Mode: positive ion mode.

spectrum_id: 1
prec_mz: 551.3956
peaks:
MZ 105.0649 height 24
MZ 303.1280 height 12
MZ 337.2587 height 21 id C17H37O6+
MZ 355.2577 height 28
MZ 449.1615 height 12
MZ 479.3661 height 11 id C29H51O5+
MZ 497.3583 height 100 id C32H49O4+
MZ 498.3686 height 26
MZ 515.3698 height 52 id C32H51O5+
MZ 549.2939 height 28
END
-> Tentative composition C32H55O7+. Estimated probability 0.61. Eluted at 22.0 min.

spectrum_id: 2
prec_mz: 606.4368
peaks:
MZ 321.2511 height 9
MZ 335.2102 height 12
MZ 552.4102 height 45
MZ 553.4062 height 15 id C32H57O7+
MZ 570.4142 height 100 id C35H56NO5+
MZ 571.4163 height 54
MZ 572.4359 height 11
MZ 588.4212 height 42 id C35H58NO6+
MZ 589.4286 height 27
MZ 604.3320 height 19
END
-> Tentative composition C35H60NO7+. Estimated probability 0.78. Eluted at 22.1 min.

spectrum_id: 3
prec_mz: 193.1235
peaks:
MZ 103.0521 height 24 id C8H7+
MZ 104.0567 height 2
MZ 105.0693 height 100 id C8H9+
MZ 106.0739 height 10
MZ 122.0961 height 4
END
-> C12H17O2+; most likely C12H16O2 as [M+H]+. No structure assigned. Estimated probability 0.89. Eluted at 22.1 min.
Structure candidates for C12H16O2 [M+H]+, most likely first: 41% Phenethyl butyrate, CCCC(=O)OCCc1ccccc1; 30% Phenethyl isobutyrate, CC(C)C(=O)OCCc1ccccc1; 29% none of these

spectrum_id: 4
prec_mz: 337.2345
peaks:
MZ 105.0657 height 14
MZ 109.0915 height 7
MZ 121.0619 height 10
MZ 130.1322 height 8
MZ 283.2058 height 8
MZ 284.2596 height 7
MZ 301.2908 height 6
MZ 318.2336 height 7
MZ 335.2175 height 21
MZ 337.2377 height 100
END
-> By mass alone: 130.1322 C6H16N3+. No formula scored well. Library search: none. Eluted at 22.2 min.

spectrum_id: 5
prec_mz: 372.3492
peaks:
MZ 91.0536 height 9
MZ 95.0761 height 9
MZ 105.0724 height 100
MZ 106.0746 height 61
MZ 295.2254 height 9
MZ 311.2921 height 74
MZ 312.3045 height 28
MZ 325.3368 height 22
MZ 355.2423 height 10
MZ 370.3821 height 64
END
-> Tentative composition C22H46NO3+. A better scan would help confirm this. Eluted at 22.3 min.

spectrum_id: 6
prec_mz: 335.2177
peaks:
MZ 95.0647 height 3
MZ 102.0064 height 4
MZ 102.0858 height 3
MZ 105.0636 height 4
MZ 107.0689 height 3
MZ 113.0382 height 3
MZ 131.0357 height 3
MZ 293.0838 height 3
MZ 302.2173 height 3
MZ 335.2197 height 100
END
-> By mass alone: 107.0689 C4H11O3+, 105.0636 C3H9N2O2+. No formula scored well. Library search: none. Eluted at 22.3 min.

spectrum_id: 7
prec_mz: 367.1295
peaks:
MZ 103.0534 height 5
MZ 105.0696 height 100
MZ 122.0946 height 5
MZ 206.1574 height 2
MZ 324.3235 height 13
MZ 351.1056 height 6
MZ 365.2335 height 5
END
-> Tentative formulas, best first: C20H19N2O5+ 0.49. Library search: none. Eluted at 22.3 min.

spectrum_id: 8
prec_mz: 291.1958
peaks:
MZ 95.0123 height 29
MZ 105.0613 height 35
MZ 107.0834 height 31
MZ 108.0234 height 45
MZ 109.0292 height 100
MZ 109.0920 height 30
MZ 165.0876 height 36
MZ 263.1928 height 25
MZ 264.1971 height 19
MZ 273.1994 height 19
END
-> Tentative composition C18H27O3+. Another ion of the same compound would help confirm this. Much of the strong signal is not assigned to this ion. Eluted at 22.4 min.

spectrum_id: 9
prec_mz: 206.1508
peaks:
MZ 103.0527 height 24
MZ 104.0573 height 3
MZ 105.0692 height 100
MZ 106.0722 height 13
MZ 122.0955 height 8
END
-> Tentative formulas, best first: C8H20N3O3+ 0.36. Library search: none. Eluted at 22.4 min.

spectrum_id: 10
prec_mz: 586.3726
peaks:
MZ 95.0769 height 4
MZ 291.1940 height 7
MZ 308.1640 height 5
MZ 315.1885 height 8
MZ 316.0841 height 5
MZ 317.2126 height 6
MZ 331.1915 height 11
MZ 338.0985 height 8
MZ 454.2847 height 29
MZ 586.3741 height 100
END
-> Tentative formulas, best first: C34H52NO7+ 0.18. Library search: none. Eluted at 22.5 min.

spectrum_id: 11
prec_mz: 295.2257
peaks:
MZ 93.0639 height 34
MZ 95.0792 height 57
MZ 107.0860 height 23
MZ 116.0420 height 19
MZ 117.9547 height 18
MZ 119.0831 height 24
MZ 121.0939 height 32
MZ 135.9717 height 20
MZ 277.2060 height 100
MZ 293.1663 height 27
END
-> The ion is C18H31O3+. Possibly formed in the source. Much of the strong signal is not assigned to this ion. Eluted at 22.9 min.

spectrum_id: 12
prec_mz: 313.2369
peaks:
MZ 105.0686 height 7 id C8H9+
MZ 107.0834 height 21 id C8H11+
MZ 109.0917 height 12
MZ 119.0827 height 10
MZ 277.2149 height 100 id C18H29O2+
MZ 278.2147 height 17
MZ 295.2227 height 24 id C18H31O3+
MZ 296.2321 height 10
MZ 311.1208 height 13
MZ 313.2369 height 12 id precursor
END
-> C18H33O4+; most likely C18H32O4 as [M+H]+. No structure assigned. Estimated probability 0.80. Eluted at 22.9 min.

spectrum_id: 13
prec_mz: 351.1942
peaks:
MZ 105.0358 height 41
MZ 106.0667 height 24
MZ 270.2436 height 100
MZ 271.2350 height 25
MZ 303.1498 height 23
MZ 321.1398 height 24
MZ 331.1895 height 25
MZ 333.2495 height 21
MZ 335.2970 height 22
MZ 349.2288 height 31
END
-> Tentative composition C18H32KO4+. Another ion of the same compound would help confirm this. Much of the strong signal is not assigned to this ion. Eluted at 22.9 min.

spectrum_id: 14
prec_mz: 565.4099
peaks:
MZ 130.0365 height 9
MZ 317.2147 height 7
MZ 337.2587 height 12 id C17H37O6+
MZ 493.3551 height 10 id C29H49O6+
MZ 494.3641 height 9
MZ 511.3784 height 100 id C33H51O4+
MZ 512.3794 height 40
MZ 513.3824 height 9
MZ 529.3840 height 59 id C33H53O5+
MZ 530.3852 height 17
END
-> C33H57O7+; most likely C33H56O7 as [M+H]+. No structure assigned. Estimated probability 0.76. Eluted at 23.2 min.

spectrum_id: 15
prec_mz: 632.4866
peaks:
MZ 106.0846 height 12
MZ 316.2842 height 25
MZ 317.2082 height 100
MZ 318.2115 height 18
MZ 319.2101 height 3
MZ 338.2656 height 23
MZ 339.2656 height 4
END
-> By mass alone: 106.0846 C4H12NO2+. Tentative formulas, best first: C33H66N3O8+ 0.16. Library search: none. Eluted at 23.4 min.

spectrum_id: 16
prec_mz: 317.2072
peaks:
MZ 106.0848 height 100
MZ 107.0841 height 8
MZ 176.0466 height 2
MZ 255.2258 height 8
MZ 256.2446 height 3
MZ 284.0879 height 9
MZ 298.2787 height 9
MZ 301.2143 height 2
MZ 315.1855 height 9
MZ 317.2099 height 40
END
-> By mass alone: 106.0848 C4H12NO2+. Tentative formulas, best first: C15H29N2O5+ 0.09. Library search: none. Eluted at 23.5 min.

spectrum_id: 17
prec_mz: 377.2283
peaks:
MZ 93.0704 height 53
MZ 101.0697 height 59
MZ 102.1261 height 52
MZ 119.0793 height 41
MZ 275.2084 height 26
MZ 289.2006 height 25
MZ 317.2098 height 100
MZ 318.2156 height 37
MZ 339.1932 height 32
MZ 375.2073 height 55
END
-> By mass alone: 119.0793 C4H11N2O2+, 102.1261 C6H16N+, 101.0697 C4H9N2O+, 93.0704 C7H9+. No formula scored well. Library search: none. Eluted at 23.5 min.

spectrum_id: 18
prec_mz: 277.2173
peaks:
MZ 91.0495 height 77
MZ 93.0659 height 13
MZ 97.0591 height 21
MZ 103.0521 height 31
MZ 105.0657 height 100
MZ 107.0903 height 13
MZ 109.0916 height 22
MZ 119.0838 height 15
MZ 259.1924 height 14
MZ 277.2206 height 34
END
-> C18H29O2+; most likely C18H28O2 as [M+H]+. No structure assigned. Much of the strong signal is not assigned to this ion. Eluted at 23.7 min.

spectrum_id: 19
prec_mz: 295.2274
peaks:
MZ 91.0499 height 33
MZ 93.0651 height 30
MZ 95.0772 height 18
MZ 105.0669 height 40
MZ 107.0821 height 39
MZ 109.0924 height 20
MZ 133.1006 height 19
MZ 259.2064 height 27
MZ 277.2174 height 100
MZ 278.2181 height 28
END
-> C18H31O3+; most likely C18H30O3 as [M+H]+. No structure assigned. Much of the strong signal is not assigned to this ion. Eluted at 23.7 min.

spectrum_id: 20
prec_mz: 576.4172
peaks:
MZ 121.0629 height 9 id C8H9O+
MZ 277.2127 height 14 id C18H29O2+
MZ 278.2174 height 8
MZ 321.2443 height 11
MZ 447.2564 height 45 id C22H39O9+
MZ 559.3815 height 100 id C30H55O9+
MZ 560.3882 height 39
MZ 561.3891 height 7
MZ 574.4368 height 4
MZ 576.4129 height 54 id precursor
END
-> Tentatively Anapoe-X-114, CC(C)(C)CC(C)(C)c1ccc(OCCOCCOCCOCCOCCOCCOCCOCCO)cc1 (C30H54O9, [M+NH4]+). Estimated probability 0.61. Eluted at 23.8 min.
Structure candidates for C30H54O9 [M+NH4]+, most likely first: 61% Anapoe-X-114, CC(C)(C)CC(C)(C)c1ccc(OCCOCCOCCOCCOCCOCCOCCOCCO)cc1; 39% none of these

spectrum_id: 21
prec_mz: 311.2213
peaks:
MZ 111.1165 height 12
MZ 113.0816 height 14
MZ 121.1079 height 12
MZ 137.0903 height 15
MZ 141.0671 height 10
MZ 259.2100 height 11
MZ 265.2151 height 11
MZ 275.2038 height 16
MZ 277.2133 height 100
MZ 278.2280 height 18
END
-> Neutral losses: CH2O2 to 265.2151. By mass alone: 111.1165 C8H15+. No formula scored well. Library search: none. Eluted at 23.9 min.

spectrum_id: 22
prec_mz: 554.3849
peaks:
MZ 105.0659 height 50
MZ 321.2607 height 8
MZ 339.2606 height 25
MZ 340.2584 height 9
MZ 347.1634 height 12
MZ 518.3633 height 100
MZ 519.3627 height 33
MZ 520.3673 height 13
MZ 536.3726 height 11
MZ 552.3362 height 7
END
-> Neutral losses: H2O to 536.3726, 2 H2O to 518.3633. No formula scored well. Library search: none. Eluted at 24.1 min.

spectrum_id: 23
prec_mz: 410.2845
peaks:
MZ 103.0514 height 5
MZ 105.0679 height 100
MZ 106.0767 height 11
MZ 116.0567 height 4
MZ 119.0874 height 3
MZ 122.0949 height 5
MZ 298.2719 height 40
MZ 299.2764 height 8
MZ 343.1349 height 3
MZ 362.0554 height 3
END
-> Tentative formulas, best first: C22H40N3O2S+ 0.36. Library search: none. Eluted at 24.2 min.

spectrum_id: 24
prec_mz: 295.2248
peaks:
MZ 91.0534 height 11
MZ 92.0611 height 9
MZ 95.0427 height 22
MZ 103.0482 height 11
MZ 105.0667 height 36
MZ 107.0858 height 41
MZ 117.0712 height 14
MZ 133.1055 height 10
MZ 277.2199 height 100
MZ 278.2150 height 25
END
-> By mass alone: 107.0858 C8H11+. No formula scored well. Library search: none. Eluted at 24.4 min.

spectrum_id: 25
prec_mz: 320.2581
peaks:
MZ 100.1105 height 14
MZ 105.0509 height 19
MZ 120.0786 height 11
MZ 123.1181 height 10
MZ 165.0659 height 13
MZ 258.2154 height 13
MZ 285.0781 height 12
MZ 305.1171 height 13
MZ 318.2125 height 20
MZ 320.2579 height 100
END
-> By mass alone: 123.1181 C9H15+, 100.1105 C6H14N+. No formula scored well. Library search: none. Eluted at 24.5 min.

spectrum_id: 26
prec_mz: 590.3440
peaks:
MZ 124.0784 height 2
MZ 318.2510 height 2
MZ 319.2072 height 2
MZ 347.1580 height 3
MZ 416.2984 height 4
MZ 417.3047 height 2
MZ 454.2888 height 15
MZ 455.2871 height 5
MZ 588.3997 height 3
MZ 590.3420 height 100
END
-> Tentative formulas, best first: C29H53NO9P+ 0.16. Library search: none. Eluted at 24.6 min.

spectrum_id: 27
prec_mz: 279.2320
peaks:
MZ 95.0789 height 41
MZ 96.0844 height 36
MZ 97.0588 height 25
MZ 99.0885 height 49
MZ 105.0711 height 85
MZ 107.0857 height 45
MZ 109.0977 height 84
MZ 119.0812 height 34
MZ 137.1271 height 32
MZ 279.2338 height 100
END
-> The ion is C18H31O2+. Another ion of the same compound would help confirm this. Much of the strong signal is not assigned to this ion. Eluted at 24.7 min.

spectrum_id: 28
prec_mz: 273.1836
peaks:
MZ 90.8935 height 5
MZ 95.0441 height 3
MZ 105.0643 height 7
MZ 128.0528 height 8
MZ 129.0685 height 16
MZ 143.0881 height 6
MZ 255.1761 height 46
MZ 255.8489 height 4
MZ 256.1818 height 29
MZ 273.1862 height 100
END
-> Tentative formulas, best first: C18H25O2+ 0.83. If right, neutral C18H24O2, [M+H]+. If C18H25O2+: fragment formulas: 255.1761 C18H23O+, 129.0685 C10H9+. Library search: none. Eluted at 24.9 min.

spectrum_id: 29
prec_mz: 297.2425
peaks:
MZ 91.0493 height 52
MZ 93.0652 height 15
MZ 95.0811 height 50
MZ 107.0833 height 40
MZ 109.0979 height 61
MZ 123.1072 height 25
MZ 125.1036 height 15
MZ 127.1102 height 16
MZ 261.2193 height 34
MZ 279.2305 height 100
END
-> The ion is C18H33O3+. Much of the strong signal is not assigned to this ion. Eluted at 25.2 min.

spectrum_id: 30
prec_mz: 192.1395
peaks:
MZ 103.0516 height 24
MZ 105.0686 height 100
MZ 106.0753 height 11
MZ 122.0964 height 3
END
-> Tentative formulas, best first: C12H18NO+ 0.50. If right, neutral C12H17NO, [M+H]+. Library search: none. Eluted at 25.3 min.

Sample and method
Species: Bacteria (unidentified marine isolate)
MS platform: micrOTOF-Q II
Sample metadata: material: bacterial culture extract; insecticidal activity class: C; extract: ethyl acetate; medium: A1 liquid medium; method: C18 reverse phase, ESI positive, micrOTOF-Q II
Title: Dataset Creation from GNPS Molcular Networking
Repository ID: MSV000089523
